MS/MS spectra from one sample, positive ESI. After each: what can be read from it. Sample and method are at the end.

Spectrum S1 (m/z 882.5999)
HIGH (> 20 %) | 184.075 [C12H10NO+]
MID (5–20 %) | 185.080	699.527	700.539	882.593 [C52H85NO8P+ precursor]
LOW (≤ 5 %) | 111.091	134.915	154.996	389.305 [C25H41O3+]	511.166	583.431	701.530	879.545	880.517
Assignment: Likely formula C52H84NO8P ([M+H]+, ion C52H85NO8P+). Class: Glycerophospholipids. Estimated probability 0.74. Retention time: 9.7 min.

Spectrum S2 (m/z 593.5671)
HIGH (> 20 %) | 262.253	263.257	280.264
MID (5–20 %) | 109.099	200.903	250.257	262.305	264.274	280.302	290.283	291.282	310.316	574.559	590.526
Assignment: Ion formula probably C38H74NO3+. What was isolated is the M+1 isotope of that ion. Estimated probability 0.68. Retention time: 11.7 min.

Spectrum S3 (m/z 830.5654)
HIGH (> 20 %) | 647.495	830.569 [C46H82NNaO8P+ precursor]
MID (5–20 %) | 146.986	184.076 [C12H10NO+]	208.001	295.158	625.517	645.479	648.502	770.478	771.486	772.490 [C42H72NNaO8P+ (loss of C4H10)]	773.520	828.553
Assignment: Probably PC O-38:6;O, C46H82NO8P, as [M+Na]+. Estimated probability 0.74. Retention time: 11.3 min.

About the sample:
Organism: Mus musculus
Instrument: maXis
Study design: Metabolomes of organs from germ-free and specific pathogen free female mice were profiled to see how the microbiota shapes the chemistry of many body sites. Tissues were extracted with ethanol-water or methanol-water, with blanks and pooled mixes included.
Health: healthy
Method: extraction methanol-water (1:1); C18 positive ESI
Extract: methanol-water (1:1)
Sex: female
Genotype: specific pathogen free
Dataset: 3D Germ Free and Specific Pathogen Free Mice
